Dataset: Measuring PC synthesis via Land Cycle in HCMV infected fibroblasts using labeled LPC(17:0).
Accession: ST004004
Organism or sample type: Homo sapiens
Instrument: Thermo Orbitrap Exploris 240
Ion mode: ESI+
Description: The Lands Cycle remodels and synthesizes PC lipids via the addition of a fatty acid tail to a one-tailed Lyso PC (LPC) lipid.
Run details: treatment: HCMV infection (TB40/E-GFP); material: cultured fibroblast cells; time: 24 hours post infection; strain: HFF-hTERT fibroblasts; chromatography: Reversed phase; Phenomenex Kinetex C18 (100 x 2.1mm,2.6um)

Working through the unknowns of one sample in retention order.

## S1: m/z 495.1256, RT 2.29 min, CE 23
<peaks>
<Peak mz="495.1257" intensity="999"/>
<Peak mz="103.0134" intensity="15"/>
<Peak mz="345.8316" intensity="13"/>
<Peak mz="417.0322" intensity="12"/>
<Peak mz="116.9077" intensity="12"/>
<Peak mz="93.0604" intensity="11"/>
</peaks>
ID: Ion formula probably C24H24NaO10+. Another ion of the same compound would help confirm this.

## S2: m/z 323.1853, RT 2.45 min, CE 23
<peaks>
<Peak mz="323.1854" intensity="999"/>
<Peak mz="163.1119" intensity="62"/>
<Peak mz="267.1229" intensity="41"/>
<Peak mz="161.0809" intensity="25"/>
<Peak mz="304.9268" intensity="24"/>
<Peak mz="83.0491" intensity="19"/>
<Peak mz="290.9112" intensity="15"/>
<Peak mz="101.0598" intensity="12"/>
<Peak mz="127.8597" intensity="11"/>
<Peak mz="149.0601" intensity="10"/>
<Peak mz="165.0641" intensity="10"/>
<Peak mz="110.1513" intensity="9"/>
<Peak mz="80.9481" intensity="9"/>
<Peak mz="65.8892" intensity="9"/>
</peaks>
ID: Ion formula probably C18H27O5+.
Peaks:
- 83.0491 C5H7O+
- 101.0598 C5H9O2+
- 149.0601 C9H9O2+
- 161.0809 C7H13O4+
- 163.1119 C11H15O+
- 267.1229 C14H19O5+
- 323.1854 C18H27O5+ (precursor)

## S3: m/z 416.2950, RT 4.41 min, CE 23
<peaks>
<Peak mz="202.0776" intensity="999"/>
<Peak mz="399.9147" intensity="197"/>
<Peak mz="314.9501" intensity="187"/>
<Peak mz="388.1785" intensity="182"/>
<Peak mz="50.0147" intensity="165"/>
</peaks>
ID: Ranked ion formulas (unconfirmed): C29H38NO+ (52% of fragment height).

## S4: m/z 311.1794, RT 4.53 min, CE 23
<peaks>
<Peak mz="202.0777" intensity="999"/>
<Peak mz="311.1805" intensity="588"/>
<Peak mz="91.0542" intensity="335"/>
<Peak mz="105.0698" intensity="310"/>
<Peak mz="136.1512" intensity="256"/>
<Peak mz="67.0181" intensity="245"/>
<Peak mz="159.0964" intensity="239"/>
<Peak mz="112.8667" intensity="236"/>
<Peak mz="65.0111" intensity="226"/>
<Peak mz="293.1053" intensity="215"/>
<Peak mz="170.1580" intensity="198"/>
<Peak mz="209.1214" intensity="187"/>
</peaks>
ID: Ranked ion formulas (unconfirmed): C24H23+ (36% of fragment height). Under C24H23+: fragment formulas: 105.0698 C8H9+, 91.0542 C7H7+.

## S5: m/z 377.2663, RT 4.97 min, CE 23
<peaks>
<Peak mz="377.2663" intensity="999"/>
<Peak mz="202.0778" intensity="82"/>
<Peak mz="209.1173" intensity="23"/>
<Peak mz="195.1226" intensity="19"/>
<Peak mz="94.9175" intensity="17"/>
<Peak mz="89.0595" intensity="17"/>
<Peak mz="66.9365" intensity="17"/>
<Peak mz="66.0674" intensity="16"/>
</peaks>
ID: Ranked ion formulas (unconfirmed): C21H38NaO4+ (52% of fragment height).

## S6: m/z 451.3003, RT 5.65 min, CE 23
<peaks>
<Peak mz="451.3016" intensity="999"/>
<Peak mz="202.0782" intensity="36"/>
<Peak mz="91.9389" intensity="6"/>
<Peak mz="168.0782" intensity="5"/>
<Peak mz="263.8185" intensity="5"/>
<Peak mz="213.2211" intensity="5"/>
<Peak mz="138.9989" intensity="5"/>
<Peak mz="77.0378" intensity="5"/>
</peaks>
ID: Not annotated.

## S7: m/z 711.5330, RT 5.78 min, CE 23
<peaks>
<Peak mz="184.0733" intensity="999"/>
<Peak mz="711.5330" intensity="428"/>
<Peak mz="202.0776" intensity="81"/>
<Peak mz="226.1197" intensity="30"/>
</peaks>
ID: Ranked ion formulas (unconfirmed): C48H71O4+ (70% of fragment height).

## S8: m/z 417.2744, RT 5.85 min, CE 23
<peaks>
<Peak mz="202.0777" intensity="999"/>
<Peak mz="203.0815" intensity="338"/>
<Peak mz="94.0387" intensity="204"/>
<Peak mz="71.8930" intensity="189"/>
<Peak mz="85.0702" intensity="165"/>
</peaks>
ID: Ranked ion formulas (unconfirmed): C24H37N2O4+ (55% of fragment height).

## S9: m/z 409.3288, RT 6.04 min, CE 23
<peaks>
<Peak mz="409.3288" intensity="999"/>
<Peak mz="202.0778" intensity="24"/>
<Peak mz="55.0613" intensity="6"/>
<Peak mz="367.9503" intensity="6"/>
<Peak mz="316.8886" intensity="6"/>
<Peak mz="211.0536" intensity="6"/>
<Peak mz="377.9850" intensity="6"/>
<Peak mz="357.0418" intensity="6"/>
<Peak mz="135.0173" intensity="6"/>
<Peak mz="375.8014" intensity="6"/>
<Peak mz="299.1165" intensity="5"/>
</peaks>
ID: Ranked ion formulas (unconfirmed): C23H46NaO4+ (27% of fragment height).

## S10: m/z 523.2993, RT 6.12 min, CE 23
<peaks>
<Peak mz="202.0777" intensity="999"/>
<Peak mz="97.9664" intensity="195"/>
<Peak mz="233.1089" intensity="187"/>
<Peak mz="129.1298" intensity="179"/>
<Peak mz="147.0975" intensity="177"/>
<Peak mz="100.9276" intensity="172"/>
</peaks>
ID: No confident match or formula.

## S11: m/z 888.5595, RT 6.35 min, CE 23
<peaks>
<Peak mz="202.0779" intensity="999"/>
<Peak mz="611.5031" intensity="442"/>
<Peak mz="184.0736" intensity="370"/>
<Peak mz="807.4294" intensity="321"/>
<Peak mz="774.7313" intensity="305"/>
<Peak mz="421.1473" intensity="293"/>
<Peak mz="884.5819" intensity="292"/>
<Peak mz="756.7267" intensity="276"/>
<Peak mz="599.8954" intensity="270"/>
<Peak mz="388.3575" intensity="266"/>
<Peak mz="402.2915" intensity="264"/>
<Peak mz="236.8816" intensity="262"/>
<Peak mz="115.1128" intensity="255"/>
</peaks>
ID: Ion formula probably C46H83NO13P+. Another ion of the same compound would help confirm this.
Peaks:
- 184.0736 C5H15NO4P+
- 388.3575 C26H46NO+
- 421.1473 C14H30O12P+
- 611.5031 C40H67O4+

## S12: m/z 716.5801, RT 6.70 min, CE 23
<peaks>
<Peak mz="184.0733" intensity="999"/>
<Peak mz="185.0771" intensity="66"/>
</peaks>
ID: Likely the lipid SM 35:2;O2 (C40H79N2O6P, [M+H]+). What was isolated is the M+1 isotope of that ion.

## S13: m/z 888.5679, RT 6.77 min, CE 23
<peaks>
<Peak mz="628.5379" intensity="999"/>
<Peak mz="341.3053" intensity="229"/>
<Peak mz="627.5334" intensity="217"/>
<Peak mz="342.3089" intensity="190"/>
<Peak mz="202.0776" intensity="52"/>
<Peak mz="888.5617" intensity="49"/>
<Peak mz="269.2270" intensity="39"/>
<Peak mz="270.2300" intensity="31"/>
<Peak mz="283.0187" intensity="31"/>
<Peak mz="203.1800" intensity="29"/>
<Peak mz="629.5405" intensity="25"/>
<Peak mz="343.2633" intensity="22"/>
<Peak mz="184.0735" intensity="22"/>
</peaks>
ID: The ion is C47H84O13P+. What was isolated is the M+1 isotope of that ion.

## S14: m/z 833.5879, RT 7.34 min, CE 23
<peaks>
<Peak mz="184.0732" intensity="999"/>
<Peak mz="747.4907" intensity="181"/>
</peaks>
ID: Likely the lipid PC 40:7 (C48H82NO8P, [M+H]+). What was isolated is the M+1 isotope of that ion. The spectrum may be mixed.

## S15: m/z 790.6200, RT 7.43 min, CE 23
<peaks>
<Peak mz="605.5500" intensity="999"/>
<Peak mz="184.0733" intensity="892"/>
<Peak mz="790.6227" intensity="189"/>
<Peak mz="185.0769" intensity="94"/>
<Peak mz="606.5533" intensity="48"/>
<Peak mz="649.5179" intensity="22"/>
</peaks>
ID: A weak lead: PC 36:1, C44H86NO8P, [M+H]+. What was isolated is the M+2 isotope of that ion. The spectrum may be mixed.

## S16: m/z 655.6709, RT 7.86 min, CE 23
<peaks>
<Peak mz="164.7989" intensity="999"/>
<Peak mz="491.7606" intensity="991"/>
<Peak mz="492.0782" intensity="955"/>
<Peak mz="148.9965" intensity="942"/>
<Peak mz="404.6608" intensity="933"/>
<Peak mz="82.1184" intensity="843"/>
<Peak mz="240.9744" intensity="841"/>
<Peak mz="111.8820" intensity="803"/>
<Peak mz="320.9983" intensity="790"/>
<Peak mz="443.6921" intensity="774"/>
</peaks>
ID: Likely inorganic or metal-containing ion.

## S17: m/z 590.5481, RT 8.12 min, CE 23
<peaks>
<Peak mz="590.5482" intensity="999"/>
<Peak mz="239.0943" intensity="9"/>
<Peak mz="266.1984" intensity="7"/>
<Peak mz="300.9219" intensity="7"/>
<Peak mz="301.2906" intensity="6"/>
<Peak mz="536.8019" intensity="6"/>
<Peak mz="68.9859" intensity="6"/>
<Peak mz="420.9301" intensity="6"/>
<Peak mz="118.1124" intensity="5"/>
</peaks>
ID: The ion is C36H73NNaO3+. Another ion of the same compound would help confirm this.

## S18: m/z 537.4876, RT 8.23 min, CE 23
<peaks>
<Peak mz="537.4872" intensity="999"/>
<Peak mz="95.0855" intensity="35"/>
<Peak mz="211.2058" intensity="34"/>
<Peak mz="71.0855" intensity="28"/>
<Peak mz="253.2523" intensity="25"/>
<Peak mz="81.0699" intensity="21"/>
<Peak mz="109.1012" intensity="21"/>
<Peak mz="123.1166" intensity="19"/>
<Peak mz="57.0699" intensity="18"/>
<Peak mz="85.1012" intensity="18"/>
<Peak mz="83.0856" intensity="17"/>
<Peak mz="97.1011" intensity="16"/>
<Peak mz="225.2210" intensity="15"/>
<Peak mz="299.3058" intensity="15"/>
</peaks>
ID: Ion formula probably C34H65O4+.
Peaks:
- 57.0699 C4H9+
- 71.0855 C5H11+
- 81.0699 C6H9+
- 83.0856 C6H11+
- 85.1012 C6H13+
- 95.0855 C7H11+
- 97.1011 C7H13+
- 109.1012 C8H13+
- 123.1166 C9H15+
- 211.2058 C14H27O+
- 225.2210 C15H29O+
- 253.2523 C17H33O+
- 537.4872 C34H65O4+ (precursor)

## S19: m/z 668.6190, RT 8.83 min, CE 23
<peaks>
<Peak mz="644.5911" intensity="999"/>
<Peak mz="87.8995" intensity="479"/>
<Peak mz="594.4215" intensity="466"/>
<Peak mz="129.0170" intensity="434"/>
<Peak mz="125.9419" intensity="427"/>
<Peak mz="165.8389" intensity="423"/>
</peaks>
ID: Ion formula probably C41H82NO5+. Much of the strong signal is not assigned to this ion.

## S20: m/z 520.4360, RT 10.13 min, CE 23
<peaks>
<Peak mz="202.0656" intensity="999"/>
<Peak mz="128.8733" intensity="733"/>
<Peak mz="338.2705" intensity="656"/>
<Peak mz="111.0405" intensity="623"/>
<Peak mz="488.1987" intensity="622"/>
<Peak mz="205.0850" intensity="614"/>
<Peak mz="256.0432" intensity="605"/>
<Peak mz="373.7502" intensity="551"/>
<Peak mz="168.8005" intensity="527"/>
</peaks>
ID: Ion formula probably C32H58NO4+. Much of the strong signal is not assigned to this ion. The spectrum may be mixed.

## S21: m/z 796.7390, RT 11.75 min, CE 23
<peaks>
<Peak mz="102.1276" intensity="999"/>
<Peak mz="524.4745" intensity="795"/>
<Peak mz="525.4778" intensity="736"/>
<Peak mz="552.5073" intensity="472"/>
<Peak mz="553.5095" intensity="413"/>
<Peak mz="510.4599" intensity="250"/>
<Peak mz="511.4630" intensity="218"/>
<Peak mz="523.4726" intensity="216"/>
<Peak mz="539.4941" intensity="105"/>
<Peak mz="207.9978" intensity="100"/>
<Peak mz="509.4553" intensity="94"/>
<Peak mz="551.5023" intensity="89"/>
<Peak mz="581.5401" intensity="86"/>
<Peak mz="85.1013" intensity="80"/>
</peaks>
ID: The ion is C49H98NO6+.

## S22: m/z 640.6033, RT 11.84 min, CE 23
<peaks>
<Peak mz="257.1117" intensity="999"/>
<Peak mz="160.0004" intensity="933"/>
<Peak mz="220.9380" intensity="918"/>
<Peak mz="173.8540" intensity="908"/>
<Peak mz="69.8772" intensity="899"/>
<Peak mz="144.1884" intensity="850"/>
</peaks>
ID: Ion formula probably C43H78NO2+. Another ion of the same compound would help confirm this. Much of the strong signal is not assigned to this ion.

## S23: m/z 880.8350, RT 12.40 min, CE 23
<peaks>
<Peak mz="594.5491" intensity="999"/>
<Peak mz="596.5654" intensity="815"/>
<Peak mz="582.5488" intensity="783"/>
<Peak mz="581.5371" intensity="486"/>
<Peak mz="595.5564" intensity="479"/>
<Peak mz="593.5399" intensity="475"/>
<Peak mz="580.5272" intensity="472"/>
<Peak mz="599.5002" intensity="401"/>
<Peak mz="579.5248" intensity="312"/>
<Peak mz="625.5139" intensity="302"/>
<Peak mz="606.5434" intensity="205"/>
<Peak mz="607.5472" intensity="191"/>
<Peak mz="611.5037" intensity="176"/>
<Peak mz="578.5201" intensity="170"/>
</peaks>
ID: No confident match or formula.

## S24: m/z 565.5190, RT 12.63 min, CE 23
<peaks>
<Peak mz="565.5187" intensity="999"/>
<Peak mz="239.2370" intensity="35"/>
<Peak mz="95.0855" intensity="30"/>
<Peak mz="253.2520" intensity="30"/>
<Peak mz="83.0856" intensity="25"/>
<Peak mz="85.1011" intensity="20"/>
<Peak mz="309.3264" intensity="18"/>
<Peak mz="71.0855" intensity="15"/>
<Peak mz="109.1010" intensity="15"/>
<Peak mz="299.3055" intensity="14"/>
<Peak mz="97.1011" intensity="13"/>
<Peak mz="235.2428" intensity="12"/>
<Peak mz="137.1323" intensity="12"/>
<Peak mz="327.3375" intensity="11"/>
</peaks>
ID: Ion formula probably C36H69O4+.
Peaks:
- 71.0855 C5H11+
- 83.0856 C6H11+
- 85.1011 C6H13+
- 95.0855 C7H11+
- 97.1011 C7H13+
- 109.1010 C8H13+
- 137.1323 C10H17+
- 235.2428 C17H31+
- 239.2370 C16H31O+
- 253.2520 C17H33O+
- 565.5187 C36H69O4+ (precursor)

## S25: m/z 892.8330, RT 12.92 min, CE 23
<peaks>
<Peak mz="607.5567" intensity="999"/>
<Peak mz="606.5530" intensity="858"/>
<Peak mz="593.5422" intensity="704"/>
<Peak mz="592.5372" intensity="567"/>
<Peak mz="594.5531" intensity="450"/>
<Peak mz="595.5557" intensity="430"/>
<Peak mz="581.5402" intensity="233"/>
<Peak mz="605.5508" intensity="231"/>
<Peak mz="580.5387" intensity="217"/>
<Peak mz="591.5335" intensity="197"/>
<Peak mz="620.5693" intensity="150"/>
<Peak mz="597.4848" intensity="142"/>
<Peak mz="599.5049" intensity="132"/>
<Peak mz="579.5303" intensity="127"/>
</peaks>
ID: The ion is C56H110NO6+.

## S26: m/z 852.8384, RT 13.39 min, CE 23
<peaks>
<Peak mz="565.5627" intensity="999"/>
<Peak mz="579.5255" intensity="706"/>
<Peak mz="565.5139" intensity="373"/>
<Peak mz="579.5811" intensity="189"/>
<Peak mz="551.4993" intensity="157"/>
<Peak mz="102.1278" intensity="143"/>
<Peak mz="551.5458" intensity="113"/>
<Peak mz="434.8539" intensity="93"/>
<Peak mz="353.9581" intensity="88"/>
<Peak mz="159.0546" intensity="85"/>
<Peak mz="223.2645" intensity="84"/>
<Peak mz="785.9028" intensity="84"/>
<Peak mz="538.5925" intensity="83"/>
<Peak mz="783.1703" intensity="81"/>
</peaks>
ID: Ion formula probably C54H110NO5+.

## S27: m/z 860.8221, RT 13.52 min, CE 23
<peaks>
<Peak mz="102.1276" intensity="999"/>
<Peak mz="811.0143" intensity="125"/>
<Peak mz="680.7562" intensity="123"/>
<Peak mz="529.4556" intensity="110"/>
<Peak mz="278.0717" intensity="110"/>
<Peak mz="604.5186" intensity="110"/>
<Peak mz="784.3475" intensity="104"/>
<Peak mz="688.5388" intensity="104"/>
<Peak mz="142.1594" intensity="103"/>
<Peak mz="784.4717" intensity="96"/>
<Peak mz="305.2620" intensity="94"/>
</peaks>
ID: Unassigned.

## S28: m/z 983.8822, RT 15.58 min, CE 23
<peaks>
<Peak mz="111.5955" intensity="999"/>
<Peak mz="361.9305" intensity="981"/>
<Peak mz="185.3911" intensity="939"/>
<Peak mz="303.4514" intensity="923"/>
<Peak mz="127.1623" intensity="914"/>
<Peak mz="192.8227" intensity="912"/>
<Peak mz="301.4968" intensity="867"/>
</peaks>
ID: Ion formula probably C63H116NO6+. What was isolated is the M+1 isotope of that ion.

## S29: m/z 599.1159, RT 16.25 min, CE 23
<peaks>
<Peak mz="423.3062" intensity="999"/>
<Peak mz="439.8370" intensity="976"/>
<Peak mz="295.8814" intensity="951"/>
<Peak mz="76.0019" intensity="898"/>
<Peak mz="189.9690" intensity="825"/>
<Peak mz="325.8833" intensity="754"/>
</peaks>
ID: Likely inorganic or metal-containing ion.
